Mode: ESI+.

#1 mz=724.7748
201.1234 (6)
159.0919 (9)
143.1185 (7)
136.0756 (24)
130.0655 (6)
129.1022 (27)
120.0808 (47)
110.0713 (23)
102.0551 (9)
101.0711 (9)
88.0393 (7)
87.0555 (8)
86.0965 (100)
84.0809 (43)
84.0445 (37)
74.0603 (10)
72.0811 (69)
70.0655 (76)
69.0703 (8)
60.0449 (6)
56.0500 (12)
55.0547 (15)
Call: Fragments with one fitting formula: 159.0919 C10H11N2+, 143.1185 C7H15N2O+, 136.0756 C8H10NO+, 130.0655 C9H8N+, 129.1022 C6H13N2O+, 120.0808 C8H10N+, 110.0713 C5H8N3+, 102.0551 C4H8NO2+, 101.0711 C4H9N2O+, 88.0393 C3H6NO2+, 87.0555 C3H7N2O+, 86.0965 C5H12N+, 84.0809 C5H10N+, 84.0445 C4H6NO+, 74.0603 C3H8NO+, 72.0811 C4H10N+, 70.0655 C4H8N+, 69.0703 C5H9+, 60.0449 C2H6NO+, 56.0500 C3H6N+, 55.0547 C4H7+. Often a marker: 136.0756 (tyrosine immonium), 120.0808 (phenylalanine immonium), 110.0713 (histidine immonium); isomers are possible. Formula: undetermined. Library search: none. RT = 278 s

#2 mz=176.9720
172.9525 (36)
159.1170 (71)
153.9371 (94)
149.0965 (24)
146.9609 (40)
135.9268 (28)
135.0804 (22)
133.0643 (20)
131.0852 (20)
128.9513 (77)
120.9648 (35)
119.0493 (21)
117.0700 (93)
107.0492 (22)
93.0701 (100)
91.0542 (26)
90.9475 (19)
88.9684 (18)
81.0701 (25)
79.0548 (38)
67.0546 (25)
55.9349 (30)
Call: Mass differences fit CH2O to 146.9609. Formula: undetermined. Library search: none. RT = 259 s

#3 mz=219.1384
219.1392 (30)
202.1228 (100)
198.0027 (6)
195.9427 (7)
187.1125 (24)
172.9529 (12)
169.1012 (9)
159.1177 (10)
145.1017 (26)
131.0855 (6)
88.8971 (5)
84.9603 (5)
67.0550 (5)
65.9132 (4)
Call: Tentative composition C14H19O2+. Some main peaks are unassigned, so the spectrum may be mixed. RT = 243 s

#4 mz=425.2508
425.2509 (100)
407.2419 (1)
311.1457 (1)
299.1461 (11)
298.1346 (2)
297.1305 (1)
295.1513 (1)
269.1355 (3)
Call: C21H38NaO7+; most likely C21H38O7 as [M+Na]+. No structure assigned. Estimated probability 0.82. RT = 291 s.
Annotated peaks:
425.2509: C21H38NaO7+ precursor
407.2419: C21H36NaO6+ loss of H2O
311.1457: C14H24NaO6+ loss of C7H14O
299.1461: C13H24NaO6+ loss of C8H14O
297.1305: C13H22NaO6+ loss of C8H16O
295.1513: C14H24NaO5+ loss of C7H14O2
269.1355: C12H22NaO5+ loss of C9H16O2

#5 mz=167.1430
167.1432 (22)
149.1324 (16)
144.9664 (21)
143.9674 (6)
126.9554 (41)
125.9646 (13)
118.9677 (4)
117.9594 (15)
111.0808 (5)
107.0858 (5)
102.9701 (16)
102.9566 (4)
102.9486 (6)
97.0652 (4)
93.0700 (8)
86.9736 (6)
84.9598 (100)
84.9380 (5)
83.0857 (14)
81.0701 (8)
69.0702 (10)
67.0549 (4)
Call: Composition C11H19O+; not identified further. Some main peaks are unassigned, so the spectrum may be mixed. RT = 264 s

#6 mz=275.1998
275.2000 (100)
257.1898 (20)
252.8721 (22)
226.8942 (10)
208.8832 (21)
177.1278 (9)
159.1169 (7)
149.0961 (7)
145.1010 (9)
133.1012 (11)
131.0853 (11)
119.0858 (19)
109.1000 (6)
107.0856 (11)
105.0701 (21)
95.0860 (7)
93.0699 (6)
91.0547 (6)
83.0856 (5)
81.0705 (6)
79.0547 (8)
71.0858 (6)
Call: Composition C18H27O2+; not identified further. Estimated probability 1.00. RT = 271 s.
Annotated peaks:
275.2000: C18H27O2+ precursor
257.1898: C18H25O+ loss of H2O
177.1278: C12H17O+ loss of C6H10O
159.1169: C12H15+ loss of C6H12O2
149.0961: C10H13O+ loss of C8H14O
145.1010: C11H13+ loss of C7H14O2
133.1012: C10H13+ loss of C8H14O2
131.0853: C10H11+ loss of C8H16O2
119.0858: C9H11+ loss of C9H16O2
107.0856: C8H11+ loss of C10H16O2
105.0701: C8H9+ loss of C10H18O2
95.0860: C7H11+ loss of C11H16O2
93.0699: C7H9+ loss of C11H18O2
91.0547: C7H7+ loss of C11H20O2
83.0856: C6H11+ loss of C12H16O2
81.0705: C6H9+ loss of C12H18O2
79.0547: C6H7+ loss of C12H20O2
71.0858: C5H11+

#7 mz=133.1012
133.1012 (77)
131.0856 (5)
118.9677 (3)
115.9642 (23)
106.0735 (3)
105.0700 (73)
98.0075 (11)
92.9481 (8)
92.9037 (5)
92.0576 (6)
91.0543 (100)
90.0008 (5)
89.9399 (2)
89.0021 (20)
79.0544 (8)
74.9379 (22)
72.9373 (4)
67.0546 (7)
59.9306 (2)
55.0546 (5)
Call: C10H13+; most likely C10H14O as [M+H-H2O]+. No structure assigned. A better scan would help confirm this. Estimated probability 0.89. RT = 263 s.
Annotated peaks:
133.1012: C10H13+ precursor
105.0700: C8H9+ loss of C2H4
91.0543: C7H7+ loss of C3H6
79.0544: C6H7+ loss of C4H6
67.0546: C5H7+ loss of C5H6
55.0546: C4H7+ loss of C6H6
Chance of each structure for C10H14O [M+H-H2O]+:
4-tert-Butylphenol, CC(C)(C)c1ccc(O)cc1 (0.12)
p-Cymen-8-ol, Cc1ccc(C(C)(C)O)cc1 (0.04)
Cuminyl alcohol, CC(C)c1ccc(CO)cc1 (0.03)
not listed (0.81)

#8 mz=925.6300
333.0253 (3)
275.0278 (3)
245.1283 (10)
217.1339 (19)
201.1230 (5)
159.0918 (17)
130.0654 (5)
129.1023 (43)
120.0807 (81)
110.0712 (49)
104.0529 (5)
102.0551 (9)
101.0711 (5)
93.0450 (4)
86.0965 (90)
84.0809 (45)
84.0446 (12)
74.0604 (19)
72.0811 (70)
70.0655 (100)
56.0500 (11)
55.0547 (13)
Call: Fragments with one fitting formula: 159.0918 C10H11N2+, 130.0654 C9H8N+, 129.1023 C6H13N2O+, 120.0807 C8H10N+, 110.0712 C5H8N3+, 102.0551 C4H8NO2+, 86.0965 C5H12N+, 84.0809 C5H10N+, 84.0446 C4H6NO+, 74.0604 C3H8NO+, 72.0811 C4H10N+, 70.0655 C4H8N+, 56.0500 C3H6N+, 55.0547 C4H7+. Often a marker: 159.0918 (tryptophan immonium), 120.0807 (phenylalanine immonium), 110.0712 (histidine immonium); isomers are possible. Formula: undetermined. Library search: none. RT = 269 s

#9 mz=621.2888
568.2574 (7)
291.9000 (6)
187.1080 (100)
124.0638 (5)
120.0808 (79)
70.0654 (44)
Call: Tentative composition C28H41N6O10+. Estimated probability 0.69. RT = 142 s.
Annotated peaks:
187.1080: C8H15N2O3+
120.0808: C8H10N+
70.0654: C4H8N+

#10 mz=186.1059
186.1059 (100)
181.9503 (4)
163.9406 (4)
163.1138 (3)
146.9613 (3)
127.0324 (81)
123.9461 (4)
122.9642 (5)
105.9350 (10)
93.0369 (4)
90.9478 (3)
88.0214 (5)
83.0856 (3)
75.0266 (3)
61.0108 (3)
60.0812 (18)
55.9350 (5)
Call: Tentative composition C8H16N3S+. Estimated probability 0.68. RT = 251 s.
Annotated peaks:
186.1059: C8H16N3S+ precursor
127.0324: C5H7N2S+ loss of C3H9N
88.0214: C3H6NS+ loss of C5H10N2
60.0812: C3H10N+ loss of C5H6N2S

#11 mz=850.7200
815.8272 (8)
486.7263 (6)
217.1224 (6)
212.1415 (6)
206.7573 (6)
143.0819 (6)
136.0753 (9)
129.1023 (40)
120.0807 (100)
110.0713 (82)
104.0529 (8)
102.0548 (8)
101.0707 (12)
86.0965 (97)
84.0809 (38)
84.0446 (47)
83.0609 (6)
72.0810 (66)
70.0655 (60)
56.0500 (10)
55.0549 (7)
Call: Fragments with one fitting formula: 143.0819 C6H11N2O2+, 129.1023 C6H13N2O+, 120.0807 C8H10N+, 110.0713 C5H8N3+, 102.0548 C4H8NO2+, 101.0707 C4H9N2O+, 86.0965 C5H12N+, 84.0809 C5H10N+, 84.0446 C4H6NO+, 83.0609 C4H7N2+, 72.0810 C4H10N+, 70.0655 C4H8N+, 56.0500 C3H6N+. Often a marker: 120.0807 (phenylalanine immonium), 110.0713 (histidine immonium), 86.0965 (leucine or isoleucine immonium); isomers are possible. Formula: undetermined. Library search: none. RT = 265 s

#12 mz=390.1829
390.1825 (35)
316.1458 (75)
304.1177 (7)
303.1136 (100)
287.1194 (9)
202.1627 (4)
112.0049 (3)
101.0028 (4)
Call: Ranked ion formulas (unconfirmed): C21H29NO4P+ 0.34. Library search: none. RT = 171 s

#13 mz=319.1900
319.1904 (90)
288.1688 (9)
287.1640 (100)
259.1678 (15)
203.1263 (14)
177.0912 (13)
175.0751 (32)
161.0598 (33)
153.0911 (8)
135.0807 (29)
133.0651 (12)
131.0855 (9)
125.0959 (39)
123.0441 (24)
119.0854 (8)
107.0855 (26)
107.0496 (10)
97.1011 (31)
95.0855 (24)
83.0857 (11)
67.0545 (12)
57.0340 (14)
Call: Tentative composition C19H27O4+. Estimated probability 0.53. RT = 304 s.
Annotated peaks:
319.1904: C19H27O4+ precursor
287.1640: C18H23O3+ loss of CH4O
177.0912: C11H13O2+ loss of C8H14O2
175.0751: C11H11O2+ loss of C8H16O2
161.0598: C10H9O2+ loss of C9H18O2
153.0911: C9H13O2+ loss of C10H14O2
135.0807: C9H11O+ loss of C10H16O3
133.0651: C9H9O+ loss of C10H18O3
131.0855: C10H11+ loss of C9H16O4
125.0959: C8H13O+ loss of C11H14O3
123.0441: C7H7O2+ loss of C12H20O2
119.0854: C9H11+
107.0855: C8H11+
107.0496: C7H7O+
97.1011: C7H13+
95.0855: C7H11+
83.0857: C6H11+
67.0545: C5H7+
57.0340: C3H5O+

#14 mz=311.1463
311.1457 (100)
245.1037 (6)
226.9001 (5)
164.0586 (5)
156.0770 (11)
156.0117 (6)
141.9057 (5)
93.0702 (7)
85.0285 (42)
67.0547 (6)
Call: Fragments with one fitting formula: 156.0770 C6H10N3O2+, 93.0702 C7H9+, 85.0285 C4H5O2+, 67.0547 C5H7+. Ranked ion formulas (unconfirmed): C12H19N6O4+ 0.10. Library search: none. RT = 235 s

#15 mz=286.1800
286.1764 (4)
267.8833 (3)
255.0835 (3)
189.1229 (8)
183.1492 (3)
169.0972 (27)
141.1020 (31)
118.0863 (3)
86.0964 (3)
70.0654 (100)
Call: Fragments with one fitting formula: 70.0654 C4H8N+. Often a marker: 70.0654 (proline immonium); isomers are possible. Formula: undetermined. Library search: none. RT = 31 s

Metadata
Organism: Mus musculus
MS platform: Q Exactive
Extract: methanol-water (1:1)
Material: kidney
Sex: female
Method: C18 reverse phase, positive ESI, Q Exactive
Project: ABX 3D Mouse Plates 17-21
Repository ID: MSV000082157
